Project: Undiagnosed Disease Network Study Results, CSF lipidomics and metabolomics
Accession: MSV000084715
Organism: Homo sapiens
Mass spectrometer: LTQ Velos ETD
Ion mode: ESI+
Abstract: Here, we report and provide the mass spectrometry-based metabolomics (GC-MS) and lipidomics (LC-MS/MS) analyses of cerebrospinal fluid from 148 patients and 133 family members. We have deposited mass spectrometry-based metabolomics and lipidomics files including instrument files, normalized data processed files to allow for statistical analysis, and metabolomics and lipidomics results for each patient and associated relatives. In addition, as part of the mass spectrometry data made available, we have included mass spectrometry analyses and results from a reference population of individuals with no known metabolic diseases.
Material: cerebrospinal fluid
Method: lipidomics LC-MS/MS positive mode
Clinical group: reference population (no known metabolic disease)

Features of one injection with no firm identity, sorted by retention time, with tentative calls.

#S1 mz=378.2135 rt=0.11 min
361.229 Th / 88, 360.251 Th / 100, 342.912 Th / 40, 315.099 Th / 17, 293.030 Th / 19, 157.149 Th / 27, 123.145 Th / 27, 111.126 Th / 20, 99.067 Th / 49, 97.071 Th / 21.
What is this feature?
Ion formula probably C17H32NO8+. A better scan would help confirm this.

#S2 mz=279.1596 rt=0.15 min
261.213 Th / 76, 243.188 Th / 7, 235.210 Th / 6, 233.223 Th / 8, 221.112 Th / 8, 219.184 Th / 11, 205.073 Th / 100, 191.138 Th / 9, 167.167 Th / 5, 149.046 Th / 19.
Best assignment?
Ion formula probably C16H23O4+. A better scan would help confirm this. Much of the strong signal is not assigned to this ion.

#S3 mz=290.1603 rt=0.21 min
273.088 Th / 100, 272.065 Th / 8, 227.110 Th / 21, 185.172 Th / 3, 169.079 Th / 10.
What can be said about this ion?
Ion formula C13H24NO6+; adduct and structure open. A better scan would help confirm this. Much of the strong signal is not assigned to this ion.

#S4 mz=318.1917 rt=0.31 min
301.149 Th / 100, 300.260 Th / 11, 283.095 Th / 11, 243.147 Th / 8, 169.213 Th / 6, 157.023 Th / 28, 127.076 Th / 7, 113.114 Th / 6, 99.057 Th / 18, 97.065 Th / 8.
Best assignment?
Ion formula C15H28NO6+; adduct and structure open. A better scan would help confirm this.

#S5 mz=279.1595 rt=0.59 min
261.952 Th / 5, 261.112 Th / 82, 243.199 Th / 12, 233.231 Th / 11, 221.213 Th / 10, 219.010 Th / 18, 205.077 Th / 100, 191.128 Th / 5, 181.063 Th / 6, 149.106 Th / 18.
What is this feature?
Ion formula C16H23O4+; adduct and structure open. A better scan would help confirm this. Much of the strong signal is not assigned to this ion.

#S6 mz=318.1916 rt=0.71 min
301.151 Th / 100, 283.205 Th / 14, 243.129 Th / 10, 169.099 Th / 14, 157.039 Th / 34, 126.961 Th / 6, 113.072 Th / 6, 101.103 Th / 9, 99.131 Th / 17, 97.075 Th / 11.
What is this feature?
Ion formula C15H28NO6+; adduct and structure open. A better scan would help confirm this.

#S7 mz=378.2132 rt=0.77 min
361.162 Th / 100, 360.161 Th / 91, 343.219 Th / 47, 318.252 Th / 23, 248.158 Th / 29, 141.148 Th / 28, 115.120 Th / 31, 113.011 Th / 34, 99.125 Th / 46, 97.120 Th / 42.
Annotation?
Ion formula probably C17H32NO8+. A better scan would help confirm this. Much of the strong signal is not assigned to this ion.

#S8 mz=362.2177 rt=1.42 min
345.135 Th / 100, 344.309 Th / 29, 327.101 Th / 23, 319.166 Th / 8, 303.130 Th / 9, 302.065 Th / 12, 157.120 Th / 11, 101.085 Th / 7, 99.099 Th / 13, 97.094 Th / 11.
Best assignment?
Ion formula probably C17H32NO7+. A better scan would help confirm this. Much of the strong signal is not assigned to this ion.
